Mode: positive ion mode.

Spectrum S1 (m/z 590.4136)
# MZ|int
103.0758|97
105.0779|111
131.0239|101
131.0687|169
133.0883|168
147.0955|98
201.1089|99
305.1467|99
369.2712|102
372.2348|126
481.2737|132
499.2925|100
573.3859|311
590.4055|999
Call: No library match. Candidate ion formulas, none certain: C33H56N3O6+ (score 0.23, explains 72%). Mass differences fit NH3 to 573.3859. RT = 3.7 min

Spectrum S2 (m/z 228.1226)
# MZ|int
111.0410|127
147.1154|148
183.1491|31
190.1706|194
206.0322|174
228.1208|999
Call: The ion is C9H19NNaO4+. Another ion of the same compound would help confirm this. RT = 4.1 min

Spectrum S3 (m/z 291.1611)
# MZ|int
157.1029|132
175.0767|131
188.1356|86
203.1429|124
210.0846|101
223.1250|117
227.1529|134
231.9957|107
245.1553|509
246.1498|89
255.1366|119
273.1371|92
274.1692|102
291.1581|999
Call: The ion is C17H23O4+. This scan alone may not settle the call. RT = 3.7 min

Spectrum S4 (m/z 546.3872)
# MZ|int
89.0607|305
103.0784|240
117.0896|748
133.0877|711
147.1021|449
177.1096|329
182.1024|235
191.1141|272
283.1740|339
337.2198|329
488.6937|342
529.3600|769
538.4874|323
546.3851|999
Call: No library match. Formula: undetermined. Mass differences fit NH3 to 529.3600. Fragments with one fitting formula: 89.0607 C4H9O2+. Possible markers: 89.0607 (polyethylene glycol unit). RT = 3.7 min

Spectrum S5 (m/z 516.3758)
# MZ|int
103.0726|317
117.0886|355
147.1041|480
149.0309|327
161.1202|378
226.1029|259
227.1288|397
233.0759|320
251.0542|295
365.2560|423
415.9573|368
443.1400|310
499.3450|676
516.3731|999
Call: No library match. Formula: undetermined. Mass differences fit NH3 to 499.3450. RT = 3.9 min

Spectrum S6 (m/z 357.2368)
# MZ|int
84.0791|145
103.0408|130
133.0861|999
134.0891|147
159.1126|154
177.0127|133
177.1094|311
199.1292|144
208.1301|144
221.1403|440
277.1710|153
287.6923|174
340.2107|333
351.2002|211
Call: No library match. Formula: undetermined. Mass differences fit NH3 to 340.2107. Fragments with one fitting formula: 84.0791 C5H10N+. RT = 3.1 min

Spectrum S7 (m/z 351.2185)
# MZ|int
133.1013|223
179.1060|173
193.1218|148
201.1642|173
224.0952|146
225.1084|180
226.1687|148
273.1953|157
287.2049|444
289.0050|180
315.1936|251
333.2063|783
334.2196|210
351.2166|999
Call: Likely formula C20H30O5 ([M+H]+, ion C20H31O5+). RT = 3.8 min

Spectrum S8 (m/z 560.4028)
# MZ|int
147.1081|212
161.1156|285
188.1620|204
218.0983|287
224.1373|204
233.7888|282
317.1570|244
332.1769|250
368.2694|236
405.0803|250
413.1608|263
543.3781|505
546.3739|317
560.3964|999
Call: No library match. Formula: undetermined. Mass differences fit NH3 to 543.3781. RT = 3.9 min

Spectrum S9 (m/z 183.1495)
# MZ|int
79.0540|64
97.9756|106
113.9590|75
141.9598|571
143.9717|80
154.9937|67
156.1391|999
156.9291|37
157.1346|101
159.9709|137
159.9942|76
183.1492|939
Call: Likely formula C10H18N2O ([M+H]+, ion C10H19N2O+). This scan alone may not settle the call. RT = 3.3 min.
Peak formulas, by exact mass: 79.0540: C6H7+; 156.1391: C9H18NO+ loss of HCN; 157.1346: C8H17N2O+ loss of C2H2; 183.1492: precursor

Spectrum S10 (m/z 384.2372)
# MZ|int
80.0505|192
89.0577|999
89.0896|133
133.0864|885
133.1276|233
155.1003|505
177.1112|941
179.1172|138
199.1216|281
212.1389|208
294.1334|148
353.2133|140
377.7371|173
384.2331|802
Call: Best ion formula, uncertain: C18H35NNaO6+. Another ion of the same compound would help confirm this. RT = 3.2 min.
Peak formulas, by exact mass: 80.0505: C5H6N+; 89.0577: C4H9O2+; 133.0864: C6H13O3+; 177.1112: C8H17O4+; 384.2331: precursor

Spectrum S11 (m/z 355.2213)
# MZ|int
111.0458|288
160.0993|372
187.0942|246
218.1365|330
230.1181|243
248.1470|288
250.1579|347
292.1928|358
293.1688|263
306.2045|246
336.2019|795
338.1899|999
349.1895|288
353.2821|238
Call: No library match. Formula: undetermined. Fragments with one fitting formula: 111.0458 C6H7O2+. RT = 3.0 min

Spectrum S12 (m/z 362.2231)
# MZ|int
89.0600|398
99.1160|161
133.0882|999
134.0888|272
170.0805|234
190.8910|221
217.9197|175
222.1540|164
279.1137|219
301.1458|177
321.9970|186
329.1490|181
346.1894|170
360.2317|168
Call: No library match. Formula: undetermined. Fragments with one fitting formula: 99.1160 C7H15+, 89.0600 C4H9O2+. Possible markers: 89.0600 (polyethylene glycol unit). RT = 3.2 min

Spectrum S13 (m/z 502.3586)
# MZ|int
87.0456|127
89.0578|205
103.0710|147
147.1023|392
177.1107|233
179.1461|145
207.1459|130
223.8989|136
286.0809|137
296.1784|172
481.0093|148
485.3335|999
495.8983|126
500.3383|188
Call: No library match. Formula: undetermined. Mass differences fit NH3 to 485.3335. Fragments with one fitting formula: 89.0578 C4H9O2+, 87.0456 C4H7O2+. Possible markers: 89.0578 (polyethylene glycol unit). RT = 3.6 min

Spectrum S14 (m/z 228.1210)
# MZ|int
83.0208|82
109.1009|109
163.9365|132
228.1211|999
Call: Best ion formula, uncertain: C9H19NNaO4+. Another ion of the same compound would help confirm this. RT = 4.0 min

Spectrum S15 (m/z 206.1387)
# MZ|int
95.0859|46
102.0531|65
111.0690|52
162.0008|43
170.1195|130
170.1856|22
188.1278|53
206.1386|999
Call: Best ion formula, uncertain: C9H20NO4+. RT = 3.1 min.
Peak formulas, by exact mass: 95.0859: C7H11+; 102.0531: C4H8NO2+; 188.1278: C9H18NO3+ loss of H2O; 206.1386: precursor

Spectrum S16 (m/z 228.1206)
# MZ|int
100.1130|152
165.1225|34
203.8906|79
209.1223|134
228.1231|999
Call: The ion is C9H19NNaO4+. Another ion of the same compound would help confirm this. RT = 4.1 min

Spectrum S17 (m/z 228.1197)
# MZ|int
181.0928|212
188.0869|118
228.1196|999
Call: The ion is C9H19NNaO4+. Another ion of the same compound would help confirm this. RT = 3.9 min

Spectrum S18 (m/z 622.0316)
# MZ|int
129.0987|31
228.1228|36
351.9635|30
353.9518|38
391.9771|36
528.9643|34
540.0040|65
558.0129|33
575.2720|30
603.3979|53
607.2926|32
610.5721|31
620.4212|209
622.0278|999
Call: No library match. Formula: undetermined. Mass differences fit CH2O2 + H2O to 558.0129. RT = 3.6 min

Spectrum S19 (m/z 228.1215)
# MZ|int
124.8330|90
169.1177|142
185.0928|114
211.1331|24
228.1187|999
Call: The ion is C9H19NNaO4+. Another ion of the same compound would help confirm this. RT = 4.0 min

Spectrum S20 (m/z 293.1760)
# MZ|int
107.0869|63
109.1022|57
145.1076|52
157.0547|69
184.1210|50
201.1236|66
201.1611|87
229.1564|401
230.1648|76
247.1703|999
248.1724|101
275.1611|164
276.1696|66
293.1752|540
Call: Likely formula C17H24O4 ([M+H]+, ion C17H25O4+). RT = 3.8 min.
Peak formulas, by exact mass: 107.0869: C8H11+; 109.1022: C8H13+; 201.1611: C15H21+ loss of C2H4O4; 229.1564: C16H21O+ loss of CH2O2 + H2O; 247.1703: C16H23O2+ loss of CH2O2; 275.1611: C17H23O3+ loss of H2O; 293.1752: precursor

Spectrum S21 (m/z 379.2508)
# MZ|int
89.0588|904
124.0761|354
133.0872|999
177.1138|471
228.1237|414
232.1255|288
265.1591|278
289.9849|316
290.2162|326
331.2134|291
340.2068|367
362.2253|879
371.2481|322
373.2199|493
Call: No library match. Formula: undetermined. Mass differences fit NH3 to 362.2253. Fragments with one fitting formula: 89.0588 C4H9O2+. Possible markers: 89.0588 (polyethylene glycol unit). RT = 3.2 min

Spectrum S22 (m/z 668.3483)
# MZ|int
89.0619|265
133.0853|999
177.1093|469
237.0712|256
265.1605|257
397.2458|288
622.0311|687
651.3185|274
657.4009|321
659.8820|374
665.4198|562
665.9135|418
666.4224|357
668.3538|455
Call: Best ion formula, uncertain: C30H54NO15+. RT = 3.7 min

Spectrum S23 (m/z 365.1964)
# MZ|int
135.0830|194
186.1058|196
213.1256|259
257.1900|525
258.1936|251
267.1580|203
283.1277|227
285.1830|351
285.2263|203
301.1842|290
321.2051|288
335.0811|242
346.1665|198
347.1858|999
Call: Best ion formula, uncertain: C20H29O6+. RT = 4.1 min.
Peak formulas, by exact mass: 213.1256: C15H17O+; 257.1900: C18H25O+; 267.1580: C15H23O4+ loss of C5H6O2; 285.1830: C19H25O2+ loss of CH4O4; 321.2051: C19H29O4+ loss of CO2; 347.1858: C20H27O5+ loss of H2O

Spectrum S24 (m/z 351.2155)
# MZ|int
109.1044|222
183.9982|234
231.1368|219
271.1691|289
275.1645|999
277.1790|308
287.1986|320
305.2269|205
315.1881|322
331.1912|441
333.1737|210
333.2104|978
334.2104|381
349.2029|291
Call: The ion is C20H31O5+. RT = 3.8 min

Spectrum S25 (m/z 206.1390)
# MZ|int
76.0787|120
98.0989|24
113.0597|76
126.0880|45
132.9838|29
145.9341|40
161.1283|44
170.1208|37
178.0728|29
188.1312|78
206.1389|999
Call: The ion is C9H20NO4+. RT = 4.0 min

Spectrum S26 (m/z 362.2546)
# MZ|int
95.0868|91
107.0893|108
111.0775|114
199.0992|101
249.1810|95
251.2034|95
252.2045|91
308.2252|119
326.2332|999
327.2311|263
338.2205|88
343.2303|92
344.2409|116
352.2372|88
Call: Likely formula C18H35NO6 ([M+H]+, ion C18H36NO6+). Likely class: Carboxylic acids and derivatives. This scan alone may not settle the call. RT = 3.2 min.
Candidates for C18H35NO6 [M+H]+, with the chance of each: O=C(O)CNC(=O)CCCCCCCC(O)C(O)CCCCCCO (in silico) (0.17); none of these (0.83)
Peak formulas, by exact mass: 95.0868: C7H11+; 308.2252: C18H30NO3+ loss of 3 H2O; 326.2332: C18H32NO4+ loss of 2 H2O; 344.2409: C18H34NO5+ loss of H2O

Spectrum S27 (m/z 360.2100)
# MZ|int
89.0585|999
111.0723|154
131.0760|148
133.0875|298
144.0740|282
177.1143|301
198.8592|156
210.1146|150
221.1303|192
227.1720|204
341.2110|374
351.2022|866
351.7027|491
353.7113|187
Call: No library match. Formula: undetermined. Fragments with one fitting formula: 89.0585 C4H9O2+. Possible markers: 89.0585 (polyethylene glycol unit). RT = 3.1 min

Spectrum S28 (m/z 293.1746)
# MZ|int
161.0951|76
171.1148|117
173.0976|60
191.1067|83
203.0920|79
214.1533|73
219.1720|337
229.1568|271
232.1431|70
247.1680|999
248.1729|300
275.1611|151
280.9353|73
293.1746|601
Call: Likely formula C17H24O4 ([M+H]+, ion C17H25O4+). RT = 3.9 min.
Peak formulas, by exact mass: 161.0951: C11H13O+; 171.1148: C13H15+; 173.0976: C12H13O+; 191.1067: C12H15O2+; 219.1720: C15H23O+ loss of C2H2O3; 229.1568: C16H21O+ loss of CH2O2 + H2O; 247.1680: C16H23O2+ loss of CH2O2; 275.1611: C17H23O3+ loss of H2O; 293.1746: precursor

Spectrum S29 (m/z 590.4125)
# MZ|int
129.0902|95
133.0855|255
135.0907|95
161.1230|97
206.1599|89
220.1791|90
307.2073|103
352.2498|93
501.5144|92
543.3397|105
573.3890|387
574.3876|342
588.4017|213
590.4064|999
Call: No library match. Candidate ion formulas, none certain: C33H56N3O6+ (score 0.39, explains 78%). Mass differences fit NH3 to 573.3890. RT = 3.7 min

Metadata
Species: Homo sapiens
MS platform: maXis
Preparation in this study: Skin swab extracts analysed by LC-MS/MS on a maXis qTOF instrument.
Material: skin swab extract
Dataset: skin swabs
